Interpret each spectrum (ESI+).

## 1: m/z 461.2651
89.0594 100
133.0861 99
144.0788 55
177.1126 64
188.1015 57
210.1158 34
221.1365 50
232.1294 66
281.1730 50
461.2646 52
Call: Fragments with one fitting formula: 89.0594 C4H9O2+. Commonly read as 89.0594 (polyethylene glycol unit), though other structures fit. It comes off at 3.7 min.

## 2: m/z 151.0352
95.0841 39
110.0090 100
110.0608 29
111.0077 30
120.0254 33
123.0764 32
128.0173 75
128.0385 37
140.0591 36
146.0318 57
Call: Unknown. It comes off at 1.0 min.

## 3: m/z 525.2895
137.0590 4 C8H9O2+
219.1018 5 C13H15O3+
225.1044 4
265.1404 5
267.1554 16
268.1586 3
281.1372 11
283.1527 10
284.1519 4
525.2883 100 C22H46NaO12+ precursor
Call: Likely undecaethylene glycol, OCCOCCOCCOCCOCCOCCOCCOCCOCCOCCOCCO (C22H46O12, [M+Na]+). Another ion of the same compound would help confirm this. It comes off at 3.0 min.

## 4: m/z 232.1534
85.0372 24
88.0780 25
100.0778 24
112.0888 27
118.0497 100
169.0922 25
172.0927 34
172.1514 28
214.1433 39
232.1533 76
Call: Best ion formula, uncertain: C11H22NO4+. A better scan would help confirm this. Much of the strong signal is not assigned to this ion. It comes off at 2.4 min.

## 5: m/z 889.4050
187.1090 3
193.0838 6
211.1065 4
217.1221 5 C14H17O2+
247.1311 15
265.1441 100 C15H21O4+
266.1476 9
283.1533 12 C15H23O5+
445.2038 36 C28H29O5+
446.2104 13 C28H30O5+•
Call: Best ion formula, uncertain: C42H65O20+. It comes off at 2.9 min.

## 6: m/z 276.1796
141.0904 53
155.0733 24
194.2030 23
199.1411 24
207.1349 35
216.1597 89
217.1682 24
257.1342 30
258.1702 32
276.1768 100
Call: No confident match or formula. It comes off at 2.8 min.

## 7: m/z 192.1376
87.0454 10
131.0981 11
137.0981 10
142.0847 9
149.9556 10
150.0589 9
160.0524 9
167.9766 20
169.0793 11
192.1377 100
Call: Best ion formula, uncertain: C12H18NO+. A better scan would help confirm this. It comes off at 2.5 min.

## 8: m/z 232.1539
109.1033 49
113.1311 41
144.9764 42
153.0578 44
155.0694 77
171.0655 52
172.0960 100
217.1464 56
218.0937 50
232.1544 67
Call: Best ion formula, uncertain: C11H22NO4+. Much of the strong signal is not assigned to this ion. It comes off at 2.0 min.

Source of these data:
Listed for the study as a whole: Homo sapiens, environmental samples
MS platform: maXis
Preparation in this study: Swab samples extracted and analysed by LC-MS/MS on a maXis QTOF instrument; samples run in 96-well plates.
Material: house floor surface
Project: Amazon skin and environmental samples
Repository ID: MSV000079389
